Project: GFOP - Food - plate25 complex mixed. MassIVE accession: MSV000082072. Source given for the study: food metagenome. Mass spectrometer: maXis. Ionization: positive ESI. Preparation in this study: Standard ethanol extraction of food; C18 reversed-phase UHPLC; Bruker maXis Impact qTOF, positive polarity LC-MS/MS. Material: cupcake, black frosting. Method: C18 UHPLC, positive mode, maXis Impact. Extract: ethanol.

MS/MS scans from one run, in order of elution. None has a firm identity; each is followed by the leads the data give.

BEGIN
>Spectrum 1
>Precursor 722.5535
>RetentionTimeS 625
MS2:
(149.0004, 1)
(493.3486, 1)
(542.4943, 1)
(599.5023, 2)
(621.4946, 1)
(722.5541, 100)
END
Tentatively the lipid HexCer 34:1;O2 (C40H77NO8, [M+Na]+). This ion alone may not settle the call. Confidence 0.58.
Fragment ions: 493.3486 C27H50NaO6+; 722.5541 precursor

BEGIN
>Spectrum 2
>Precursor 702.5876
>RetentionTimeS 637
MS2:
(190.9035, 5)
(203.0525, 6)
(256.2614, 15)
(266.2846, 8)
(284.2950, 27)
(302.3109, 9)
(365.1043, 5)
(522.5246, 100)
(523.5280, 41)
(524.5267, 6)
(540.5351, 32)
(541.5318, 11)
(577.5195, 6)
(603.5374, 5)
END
Tentatively the lipid HexCer 34:0;O2 (C40H79NO8, [M+H]+). Confidence 0.63.
Fragment ions: 256.2614 C16H34NO+; 266.2846 C18H36N+; 284.2950 C18H38NO+; 522.5246 C34H68NO2+; 540.5351 C34H70NO3+; 541.5318 C38H69O+; 577.5195 C37H69O4+

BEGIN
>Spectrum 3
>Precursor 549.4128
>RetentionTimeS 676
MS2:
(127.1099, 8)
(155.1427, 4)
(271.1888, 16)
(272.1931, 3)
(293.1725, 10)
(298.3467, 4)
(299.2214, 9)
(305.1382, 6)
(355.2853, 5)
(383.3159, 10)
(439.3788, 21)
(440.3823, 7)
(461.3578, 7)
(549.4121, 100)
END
Ion formula probably C31H58NaO6+.
Fragment ions: 155.1427 C10H19O+; 299.2214 C17H31O4+; 355.2853 C21H39O4+; 383.3159 C23H43O4+; 439.3788 C27H51O4+; 549.4121 precursor

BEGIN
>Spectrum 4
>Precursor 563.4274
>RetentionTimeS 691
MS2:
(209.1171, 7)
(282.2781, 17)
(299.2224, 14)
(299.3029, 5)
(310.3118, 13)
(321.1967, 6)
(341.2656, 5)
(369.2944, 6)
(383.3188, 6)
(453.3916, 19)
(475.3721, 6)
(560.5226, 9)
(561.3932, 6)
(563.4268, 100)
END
Ion formula probably C32H60NaO6+.

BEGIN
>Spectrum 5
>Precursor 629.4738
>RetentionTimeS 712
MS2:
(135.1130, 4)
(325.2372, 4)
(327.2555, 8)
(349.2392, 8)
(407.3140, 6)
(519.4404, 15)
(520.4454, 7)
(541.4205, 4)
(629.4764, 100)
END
Ion formula probably C37H66NaO6+.
Fragment ions: 325.2372 C19H33O4+; 629.4764 precursor

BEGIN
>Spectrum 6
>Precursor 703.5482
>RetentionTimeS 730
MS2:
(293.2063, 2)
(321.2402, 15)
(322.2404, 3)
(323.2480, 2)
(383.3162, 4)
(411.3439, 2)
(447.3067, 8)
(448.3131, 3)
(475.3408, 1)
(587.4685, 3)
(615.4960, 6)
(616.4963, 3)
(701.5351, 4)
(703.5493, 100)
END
Ion formula probably C41H76NaO7+.
Fragment ions: 293.2063 C16H30NaO3+; 383.3162 C23H43O4+; 447.3067 C25H44NaO5+; 475.3408 C27H48NaO5+; 703.5493 precursor

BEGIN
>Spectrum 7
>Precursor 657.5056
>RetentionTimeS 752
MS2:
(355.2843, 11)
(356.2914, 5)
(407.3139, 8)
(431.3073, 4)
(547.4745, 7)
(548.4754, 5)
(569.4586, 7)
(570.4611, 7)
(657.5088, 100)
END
Ion C39H70NaO6+, likely [M+Na]+ of C39H70O6; structure open. Class: Glycerolipids. This scan alone may not settle the call. Confidence 0.88.
Fragment ions: 355.2843 C21H39O4+; 569.4586 C37H61O4+; 657.5088 precursor
